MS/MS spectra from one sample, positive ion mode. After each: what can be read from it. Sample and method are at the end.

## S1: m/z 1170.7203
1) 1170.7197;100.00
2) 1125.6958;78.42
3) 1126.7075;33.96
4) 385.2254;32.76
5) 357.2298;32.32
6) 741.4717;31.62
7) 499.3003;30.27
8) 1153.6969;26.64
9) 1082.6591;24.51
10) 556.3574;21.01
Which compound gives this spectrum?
Precursor loses CH3NO to 1125.6958. RT = 7.3 min

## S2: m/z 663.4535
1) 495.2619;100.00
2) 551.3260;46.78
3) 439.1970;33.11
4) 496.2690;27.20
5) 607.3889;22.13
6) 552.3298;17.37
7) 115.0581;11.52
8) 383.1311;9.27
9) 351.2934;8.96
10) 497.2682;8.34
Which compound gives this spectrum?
Ion formula C42H64O4P+; adduct and structure open. A better scan would help confirm this. RT = 7.4 min

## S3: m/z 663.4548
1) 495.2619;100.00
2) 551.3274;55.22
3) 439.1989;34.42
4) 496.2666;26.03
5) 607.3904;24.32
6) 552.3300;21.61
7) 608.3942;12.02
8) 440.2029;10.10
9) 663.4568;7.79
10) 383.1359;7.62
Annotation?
Ion formula C42H64O4P+; adduct and structure open. A better scan would help confirm this. RT = 8.3 min

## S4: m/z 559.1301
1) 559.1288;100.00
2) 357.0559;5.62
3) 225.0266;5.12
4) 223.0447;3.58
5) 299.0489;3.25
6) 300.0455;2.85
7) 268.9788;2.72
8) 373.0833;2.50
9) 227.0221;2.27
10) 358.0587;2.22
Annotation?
Tentative composition C26H25ClN6NaO3S+. A better scan would help confirm this. RT = 6.2 min.
Structure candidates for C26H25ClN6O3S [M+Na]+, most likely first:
  N#CCCN(C1CCCC1)S(=O)(=O)c1ccc(Nc2ncc3c(n2)-c2ccc(Cl)cc2NC(=O)C3)cc1: 0.08
  [C-]#[N+]CCN(C1CCCC1)S(=O)(=O)c1ccc(Nc2ncc3c(n2)-c2ccc(Cl)cc2NC(=O)C3)cc1: 0.03
  other: 0.89

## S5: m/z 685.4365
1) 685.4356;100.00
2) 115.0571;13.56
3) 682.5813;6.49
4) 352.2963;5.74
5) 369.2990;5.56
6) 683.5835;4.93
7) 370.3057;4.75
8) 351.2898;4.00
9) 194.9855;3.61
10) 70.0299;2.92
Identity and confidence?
Ion formula C42H63NaO4P+; adduct and structure open. This ion alone may not settle the call. RT = 7.0 min

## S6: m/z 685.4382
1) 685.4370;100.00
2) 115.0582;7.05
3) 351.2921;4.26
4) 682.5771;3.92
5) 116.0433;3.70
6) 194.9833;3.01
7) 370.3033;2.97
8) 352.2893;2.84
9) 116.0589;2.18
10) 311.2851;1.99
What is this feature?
Ion formula C42H63NaO4P+; adduct and structure open. This ion alone may not settle the call. RT = 7.1 min

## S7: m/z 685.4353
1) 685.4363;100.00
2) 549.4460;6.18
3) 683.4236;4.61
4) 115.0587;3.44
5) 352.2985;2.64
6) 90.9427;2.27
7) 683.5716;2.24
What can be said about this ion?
Ion formula C42H63NaO4P+; adduct and structure open. This ion alone may not settle the call. RT = 8.2 min

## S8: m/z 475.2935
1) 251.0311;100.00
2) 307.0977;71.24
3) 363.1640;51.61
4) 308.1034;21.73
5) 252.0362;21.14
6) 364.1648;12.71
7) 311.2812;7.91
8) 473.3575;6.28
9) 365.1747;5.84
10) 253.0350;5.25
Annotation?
Tentative composition C26H35N8O+. This ion alone may not settle the call. Some main peaks are unassigned, so the spectrum may be mixed. RT = 5.9 min

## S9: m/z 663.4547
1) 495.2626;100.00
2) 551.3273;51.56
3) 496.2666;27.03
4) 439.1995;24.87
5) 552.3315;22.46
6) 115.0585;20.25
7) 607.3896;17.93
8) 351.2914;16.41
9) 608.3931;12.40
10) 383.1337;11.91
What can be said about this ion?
Ion formula C42H64O4P+; adduct and structure open. A better scan would help confirm this. RT = 7.2 min

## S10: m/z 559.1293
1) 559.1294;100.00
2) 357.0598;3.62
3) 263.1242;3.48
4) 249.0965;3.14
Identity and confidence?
Tentative composition C26H25ClN6NaO3S+. A better scan would help confirm this. RT = 6.2 min.
Assigned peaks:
  559.1294 precursor
  249.0965 C9H14N4NaO3+
Structure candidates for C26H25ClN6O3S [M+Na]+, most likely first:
  N#CCCN(C1CCCC1)S(=O)(=O)c1ccc(Nc2ncc3c(n2)-c2ccc(Cl)cc2NC(=O)C3)cc1: 0.08
  [C-]#[N+]CCN(C1CCCC1)S(=O)(=O)c1ccc(Nc2ncc3c(n2)-c2ccc(Cl)cc2NC(=O)C3)cc1: 0.03
  other: 0.89

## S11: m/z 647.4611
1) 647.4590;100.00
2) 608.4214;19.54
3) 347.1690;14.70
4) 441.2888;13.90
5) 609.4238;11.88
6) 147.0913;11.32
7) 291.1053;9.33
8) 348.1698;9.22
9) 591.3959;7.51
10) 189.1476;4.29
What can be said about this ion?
Precursor loses C4H8 to 591.3959. Fragments with one fitting formula: 147.0913 C9H11N2+. RT = 7.9 min

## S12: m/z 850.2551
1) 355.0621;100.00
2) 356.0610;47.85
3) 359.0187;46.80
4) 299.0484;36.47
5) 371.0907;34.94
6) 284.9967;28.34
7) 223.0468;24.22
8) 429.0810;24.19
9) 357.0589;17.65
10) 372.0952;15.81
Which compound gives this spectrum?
Tentative composition C42H44NO18+. This ion alone may not settle the call. RT = 7.7 min.
Assigned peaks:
  429.0810 C21H17O10+
  371.0907 C23H15O5+
  356.0610 C14H14NO10+
  284.9967 C6H7NO12+•
  223.0468 C10H9NO5+•

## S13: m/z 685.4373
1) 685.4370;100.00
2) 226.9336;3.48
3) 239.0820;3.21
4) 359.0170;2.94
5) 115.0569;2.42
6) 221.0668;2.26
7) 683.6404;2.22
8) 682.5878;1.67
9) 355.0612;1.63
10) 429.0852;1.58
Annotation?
Ion formula C42H63NaO4P+; adduct and structure open. This ion alone may not settle the call. RT = 8.9 min

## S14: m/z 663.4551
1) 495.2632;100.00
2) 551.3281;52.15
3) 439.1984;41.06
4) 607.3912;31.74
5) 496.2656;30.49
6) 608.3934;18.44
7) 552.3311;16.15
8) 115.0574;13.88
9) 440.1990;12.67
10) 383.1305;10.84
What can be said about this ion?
Ion formula C42H64O4P+; adduct and structure open. A better scan would help confirm this. RT = 7.3 min

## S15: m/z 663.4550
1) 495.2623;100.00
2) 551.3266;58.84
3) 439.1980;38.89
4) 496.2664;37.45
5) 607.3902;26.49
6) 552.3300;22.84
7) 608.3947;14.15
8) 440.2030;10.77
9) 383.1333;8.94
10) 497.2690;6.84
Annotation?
Ion formula C42H64O4P+; adduct and structure open. A better scan would help confirm this. RT = 8.4 min

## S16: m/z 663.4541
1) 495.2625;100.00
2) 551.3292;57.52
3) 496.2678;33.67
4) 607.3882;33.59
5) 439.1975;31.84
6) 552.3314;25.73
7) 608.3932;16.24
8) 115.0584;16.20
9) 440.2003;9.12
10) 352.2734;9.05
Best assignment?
Ion formula C42H64O4P+; adduct and structure open. A better scan would help confirm this. RT = 7.4 min

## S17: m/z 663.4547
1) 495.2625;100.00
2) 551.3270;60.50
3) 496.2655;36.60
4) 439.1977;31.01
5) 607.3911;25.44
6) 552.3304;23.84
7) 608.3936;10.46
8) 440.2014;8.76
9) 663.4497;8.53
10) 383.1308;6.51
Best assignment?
Ion formula C42H64O4P+; adduct and structure open. A better scan would help confirm this. RT = 8.3 min

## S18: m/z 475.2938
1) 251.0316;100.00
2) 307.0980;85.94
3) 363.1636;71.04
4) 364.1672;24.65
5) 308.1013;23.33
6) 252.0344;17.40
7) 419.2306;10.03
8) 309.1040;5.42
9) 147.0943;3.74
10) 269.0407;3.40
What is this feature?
Tentative composition C26H35N8O+. This ion alone may not settle the call. Some main peaks are unassigned, so the spectrum may be mixed. RT = 5.9 min

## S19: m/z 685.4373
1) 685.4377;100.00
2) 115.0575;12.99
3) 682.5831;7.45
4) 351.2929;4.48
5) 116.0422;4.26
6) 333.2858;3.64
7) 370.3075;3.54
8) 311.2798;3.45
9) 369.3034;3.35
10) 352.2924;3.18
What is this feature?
Ion formula C42H63NaO4P+; adduct and structure open. This ion alone may not settle the call. RT = 7.1 min

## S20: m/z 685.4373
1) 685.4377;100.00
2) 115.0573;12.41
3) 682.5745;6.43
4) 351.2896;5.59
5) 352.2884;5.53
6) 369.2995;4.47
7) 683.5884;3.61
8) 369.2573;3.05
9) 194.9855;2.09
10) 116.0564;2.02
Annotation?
Ion formula C42H63NaO4P+; adduct and structure open. This ion alone may not settle the call. RT = 7.1 min

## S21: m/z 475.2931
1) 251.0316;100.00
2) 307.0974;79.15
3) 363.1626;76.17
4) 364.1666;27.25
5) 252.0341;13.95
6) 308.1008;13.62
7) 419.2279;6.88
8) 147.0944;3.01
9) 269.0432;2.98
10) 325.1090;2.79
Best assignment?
Tentative composition C26H35N8O+. This ion alone may not settle the call. Some main peaks are unassigned, so the spectrum may be mixed. RT = 5.9 min

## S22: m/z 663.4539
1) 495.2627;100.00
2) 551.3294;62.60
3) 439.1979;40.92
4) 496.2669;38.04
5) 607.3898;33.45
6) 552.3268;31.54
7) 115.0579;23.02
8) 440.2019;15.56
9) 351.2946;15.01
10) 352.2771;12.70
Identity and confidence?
Ion formula C42H64O4P+; adduct and structure open. A better scan would help confirm this. RT = 7.2 min

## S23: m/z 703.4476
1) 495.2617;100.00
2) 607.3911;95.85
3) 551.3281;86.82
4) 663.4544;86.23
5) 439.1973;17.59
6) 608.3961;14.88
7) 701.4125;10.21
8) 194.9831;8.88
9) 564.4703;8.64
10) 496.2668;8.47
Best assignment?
Tentative composition C42H65NaO5P+. RT = 8.5 min.
Assigned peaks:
  663.4544 C42H64O4P+
  607.3911 C38H56O4P+
  551.3281 C34H48O4P+
  495.2617 C28H41NaO4P+

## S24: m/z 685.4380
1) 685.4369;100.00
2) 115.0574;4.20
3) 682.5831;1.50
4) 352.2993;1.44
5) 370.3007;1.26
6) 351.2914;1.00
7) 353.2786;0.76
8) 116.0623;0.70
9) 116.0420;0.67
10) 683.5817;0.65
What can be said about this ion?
Ion formula C42H63NaO4P+; adduct and structure open. This ion alone may not settle the call. RT = 7.4 min

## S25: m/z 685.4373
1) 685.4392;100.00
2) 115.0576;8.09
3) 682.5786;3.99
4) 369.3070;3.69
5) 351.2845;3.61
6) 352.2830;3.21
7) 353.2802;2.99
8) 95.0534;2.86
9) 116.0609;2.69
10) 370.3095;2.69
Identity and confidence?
Ion formula C42H63NaO4P+; adduct and structure open. This ion alone may not settle the call. RT = 7.1 min

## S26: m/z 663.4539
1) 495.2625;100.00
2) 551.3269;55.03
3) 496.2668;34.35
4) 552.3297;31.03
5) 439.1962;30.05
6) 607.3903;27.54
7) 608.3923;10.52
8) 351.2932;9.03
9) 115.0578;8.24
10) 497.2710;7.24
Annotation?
Ion formula C42H64O4P+; adduct and structure open. A better scan would help confirm this. RT = 7.4 min

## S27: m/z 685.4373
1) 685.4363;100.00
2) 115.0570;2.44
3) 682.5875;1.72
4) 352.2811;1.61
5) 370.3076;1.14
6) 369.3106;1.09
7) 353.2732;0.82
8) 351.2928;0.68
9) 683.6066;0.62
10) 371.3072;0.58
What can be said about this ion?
Ion formula C42H63NaO4P+; adduct and structure open. This ion alone may not settle the call. RT = 7.3 min

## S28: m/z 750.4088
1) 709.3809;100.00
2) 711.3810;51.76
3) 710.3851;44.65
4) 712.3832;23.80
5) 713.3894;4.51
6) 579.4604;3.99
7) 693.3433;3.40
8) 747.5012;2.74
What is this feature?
Ranked ion formulas (unconfirmed): C39H60NO13+ 0.11. RT = 7.7 min

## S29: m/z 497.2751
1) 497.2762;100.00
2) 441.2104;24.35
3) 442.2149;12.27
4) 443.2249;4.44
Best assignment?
Tentative composition C27H37N4O5+. A better scan would help confirm this. RT = 5.8 min

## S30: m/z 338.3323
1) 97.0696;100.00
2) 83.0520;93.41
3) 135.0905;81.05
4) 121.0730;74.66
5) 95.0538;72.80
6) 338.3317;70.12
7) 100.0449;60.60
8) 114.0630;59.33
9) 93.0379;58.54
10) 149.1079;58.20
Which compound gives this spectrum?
Not annotated. RT = 6.8 min

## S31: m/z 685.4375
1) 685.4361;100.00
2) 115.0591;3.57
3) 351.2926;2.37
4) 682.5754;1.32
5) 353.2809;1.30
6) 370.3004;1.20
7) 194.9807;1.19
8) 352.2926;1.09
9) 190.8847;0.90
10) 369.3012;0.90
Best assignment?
Ion formula C42H63NaO4P+; adduct and structure open. This ion alone may not settle the call. RT = 7.4 min

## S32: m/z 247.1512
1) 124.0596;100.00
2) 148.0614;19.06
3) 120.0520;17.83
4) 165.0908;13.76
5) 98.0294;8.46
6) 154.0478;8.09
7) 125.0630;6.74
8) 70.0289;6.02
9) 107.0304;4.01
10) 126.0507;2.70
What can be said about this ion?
Fragments with one fitting formula: 70.0289 C3H4NO+. RT = 6.7 min

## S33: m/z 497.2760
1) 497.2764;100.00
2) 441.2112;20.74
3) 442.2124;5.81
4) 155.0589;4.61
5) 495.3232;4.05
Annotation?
Tentative composition C27H37N4O5+. A better scan would help confirm this. RT = 5.9 min

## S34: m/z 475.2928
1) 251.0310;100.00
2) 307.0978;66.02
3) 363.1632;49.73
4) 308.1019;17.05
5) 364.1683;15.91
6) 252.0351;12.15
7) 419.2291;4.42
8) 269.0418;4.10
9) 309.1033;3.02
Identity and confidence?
Tentative composition C26H35N8O+. This ion alone may not settle the call. Some main peaks are unassigned, so the spectrum may be mixed. RT = 5.9 min

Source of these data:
Species named by the depositors: Skin microbe isolates
Acquired on: impact HD
Sample: extract: SPE HLB, 100% MeOH elution; medium: TSB; material: culture extract of skin isolate; setting: human skin isolate
Project: Human Skin Microbiome Isolates
Keywords: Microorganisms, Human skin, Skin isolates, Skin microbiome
